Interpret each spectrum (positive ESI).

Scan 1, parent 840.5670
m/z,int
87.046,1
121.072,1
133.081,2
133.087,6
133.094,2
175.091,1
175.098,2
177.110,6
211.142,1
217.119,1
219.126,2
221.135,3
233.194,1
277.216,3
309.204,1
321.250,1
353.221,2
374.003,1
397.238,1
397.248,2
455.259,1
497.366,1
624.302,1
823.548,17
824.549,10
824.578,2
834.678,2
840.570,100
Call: [M+NH4]+ of C42H78O15; best candidate, uncertain: Triton X-100.14, CC(C)(C)CC(C)(C)c1ccc(OCCOCCOCCOCCOCCOCCOCCOCCOCCOCCOCCOCCOCCOCCO)cc1. A better scan would help confirm this. (p = 0.55). RT = 9.8 min.
Peak assignments: 840.570 C42H82NO15+ precursor; 823.548 C42H79O15+ (loss of NH3); 497.366 C25H53O9+; 455.259 C31H35O3+; 397.238 C25H33O4+; 309.204 C18H29O4+; 277.216 C18H29O2+; 175.098 C8H15O4+; 133.087 C6H13O3+; 87.046 C4H7O2+
Possible structures for C42H78O15 [M+NH4]+ (probability): Triton X-100.14, CC(C)(C)CC(C)(C)c1ccc(OCCOCCOCCOCCOCCOCCOCCOCCOCCOCCOCCOCCOCCOCCO)cc1, p=0.55; CCCCCCCCc1ccc(OCCOCCOCCOCCOCCOCCOCCOCCOCCOCCOCCOCCOCCOCCO)cc1, p=0.04; not listed, p=0.41

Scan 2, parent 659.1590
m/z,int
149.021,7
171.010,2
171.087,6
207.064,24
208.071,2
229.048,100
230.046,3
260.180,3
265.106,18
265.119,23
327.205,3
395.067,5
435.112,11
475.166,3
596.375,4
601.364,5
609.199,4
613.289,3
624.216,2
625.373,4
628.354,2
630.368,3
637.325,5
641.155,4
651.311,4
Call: Best ion formula, uncertain: C29H32NaO16+. (p = 0.67). RT = 7.9 min.
Peak assignments: 395.067 C10H19O16+; 265.119 C16H18NaO2+; 149.021 C6H6NaO3+

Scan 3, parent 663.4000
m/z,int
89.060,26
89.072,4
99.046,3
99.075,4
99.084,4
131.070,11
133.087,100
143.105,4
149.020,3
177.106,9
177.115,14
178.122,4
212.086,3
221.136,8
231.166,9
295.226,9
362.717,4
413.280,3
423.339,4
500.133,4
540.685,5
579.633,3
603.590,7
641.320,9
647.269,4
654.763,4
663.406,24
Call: Likely CCCCCCCCCCCCOCCOCCOCCOCCOCCOCCOCCOCCOCCOS(=O)(=O)O or a close isomer (C30H62O13S, [M+H]+). (p = 0.71). RT = 5.4 min.
Peak assignments: 663.406 C30H63O13S+ precursor; 295.226 C18H31O3+; 133.087 C6H13O3+; 131.070 C6H11O3+; 89.060 C4H9O2+
Possible structures for C30H62O13S [M+H]+ (probability): CCCCCCCCCCCCOCCOCCOCCOCCOCCOCCOCCOCCOCCOS(=O)(=O)O, p=0.71; not listed, p=0.29

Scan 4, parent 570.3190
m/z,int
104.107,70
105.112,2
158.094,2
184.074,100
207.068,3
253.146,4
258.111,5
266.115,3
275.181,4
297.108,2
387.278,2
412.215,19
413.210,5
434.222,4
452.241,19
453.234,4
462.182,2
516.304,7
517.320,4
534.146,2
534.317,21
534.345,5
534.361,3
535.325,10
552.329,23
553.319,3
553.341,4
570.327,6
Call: Likely formula C29H48NO8P ([M+H]+, ion C29H49NO8P+). Class: Glycerophospholipids. (p = 0.88). RT = 5.3 min.
Peak assignments: 516.304 C26H47NO7P+ (loss of C3H2O); 413.210 C21H34O6P+ (loss of C8H15NO2); 104.107 C5H14NO+

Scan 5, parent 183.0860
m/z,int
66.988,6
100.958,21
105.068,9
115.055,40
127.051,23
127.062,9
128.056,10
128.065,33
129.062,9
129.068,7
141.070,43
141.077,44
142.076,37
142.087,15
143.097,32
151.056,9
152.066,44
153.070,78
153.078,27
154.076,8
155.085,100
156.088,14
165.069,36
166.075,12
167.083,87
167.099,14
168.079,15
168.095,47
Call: Best ion formula, uncertain: C6H15O6+. Some main peaks are unassigned, so the spectrum may be mixed. RT = 6.2 min

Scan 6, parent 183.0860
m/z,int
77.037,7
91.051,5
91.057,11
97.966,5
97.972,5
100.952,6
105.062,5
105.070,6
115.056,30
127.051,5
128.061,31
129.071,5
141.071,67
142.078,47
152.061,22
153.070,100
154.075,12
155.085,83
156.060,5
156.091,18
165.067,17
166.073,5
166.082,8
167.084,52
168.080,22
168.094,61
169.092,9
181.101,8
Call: Best ion formula, uncertain: C6H15O6+. Some main peaks are unassigned, so the spectrum may be mixed. RT = 6.2 min

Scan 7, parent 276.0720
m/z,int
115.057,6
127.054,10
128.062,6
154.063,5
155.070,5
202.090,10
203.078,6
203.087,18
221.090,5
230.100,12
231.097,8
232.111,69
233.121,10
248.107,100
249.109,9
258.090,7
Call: Reads as calcium adduct ion (CaC13H18NOS+). (p = 0.53). RT = 5.7 min

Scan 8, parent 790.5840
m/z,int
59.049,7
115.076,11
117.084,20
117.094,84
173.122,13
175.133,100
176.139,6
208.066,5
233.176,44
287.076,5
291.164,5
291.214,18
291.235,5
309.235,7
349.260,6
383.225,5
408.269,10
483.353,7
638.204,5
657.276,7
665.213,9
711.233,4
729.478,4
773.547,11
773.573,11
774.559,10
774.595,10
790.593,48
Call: [M+NH4]+ of C39H80O14, probably CC(O)COC(C)COC(C)COC(C)COC(C)COC(C)COC(C)COC(C)COC(C)COC(C)COC(C)COC(C)COC(C)CO. (p = 0.72). RT = 9.9 min.
Peak assignments: 790.593 C39H84NO14+ precursor; 774.559 C38H80NO14+ (loss of CH4); 483.353 C24H51O9+; 349.260 C18H37O6+; 287.076 C12H15O8+; 233.176 C12H25O4+; 175.133 C9H19O3+; 115.076 C6H11O2+; 59.049 C3H7O+
Possible structures for C39H80O14 [M+NH4]+ (probability): CC(O)COC(C)COC(C)COC(C)COC(C)COC(C)COC(C)COC(C)COC(C)COC(C)COC(C)COC(C)COC(C)CO, p=0.72; not listed, p=0.28

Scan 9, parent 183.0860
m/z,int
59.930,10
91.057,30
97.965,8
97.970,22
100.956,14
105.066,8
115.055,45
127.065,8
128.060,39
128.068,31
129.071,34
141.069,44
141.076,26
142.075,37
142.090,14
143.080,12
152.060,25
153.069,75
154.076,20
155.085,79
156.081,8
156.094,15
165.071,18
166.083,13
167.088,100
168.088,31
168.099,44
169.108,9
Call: Best ion formula, uncertain: C6H15O6+. Some main peaks are unassigned, so the spectrum may be mixed. RT = 6.5 min

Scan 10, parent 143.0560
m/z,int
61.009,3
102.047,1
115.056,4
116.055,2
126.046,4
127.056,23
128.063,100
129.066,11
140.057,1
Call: Best ion formula, uncertain: C4H7N4O2+. Some main peaks are unassigned, so the spectrum may be mixed. RT = 8.8 min

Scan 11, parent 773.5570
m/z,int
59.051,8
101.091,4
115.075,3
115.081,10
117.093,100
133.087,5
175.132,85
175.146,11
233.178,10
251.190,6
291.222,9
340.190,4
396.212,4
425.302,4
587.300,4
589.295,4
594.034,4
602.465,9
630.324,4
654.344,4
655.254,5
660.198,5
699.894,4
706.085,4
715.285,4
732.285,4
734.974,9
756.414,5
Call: Best ion formula, uncertain: C39H81O14+. Another ion of the same compound would help confirm this. Some main peaks are unassigned, so the spectrum may be mixed. RT = 9.9 min

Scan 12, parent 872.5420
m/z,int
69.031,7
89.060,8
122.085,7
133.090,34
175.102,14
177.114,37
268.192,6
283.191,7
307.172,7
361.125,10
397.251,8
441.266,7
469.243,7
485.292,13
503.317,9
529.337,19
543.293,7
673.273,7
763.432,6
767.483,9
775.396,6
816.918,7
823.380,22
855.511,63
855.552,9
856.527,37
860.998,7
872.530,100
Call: Best ion formula, uncertain: C38H82NO20+. A better scan would help confirm this. (p = 0.70). RT = 5.3 min.
Peak assignments: 855.511 C38H79O20+ (loss of NH3); 469.243 C24H37O9+; 397.251 C29H33O+; 307.172 C14H27O7+; 283.191 C16H27O4+; 268.192 C15H26NO3+; 177.114 C8H17O4+; 89.060 C4H9O2+

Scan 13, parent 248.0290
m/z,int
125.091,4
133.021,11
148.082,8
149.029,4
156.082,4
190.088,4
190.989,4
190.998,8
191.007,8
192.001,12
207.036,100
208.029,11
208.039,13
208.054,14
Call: Reads as siloxane background ion. (p = 0.95). RT = 13.7 min

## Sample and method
Source given for the study: cover crops
Preparation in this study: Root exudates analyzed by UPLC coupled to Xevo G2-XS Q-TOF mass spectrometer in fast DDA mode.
Sample metadata: material: root exudate
Dataset: CoverCrop RootExudates LCMS/MS DDA
Repository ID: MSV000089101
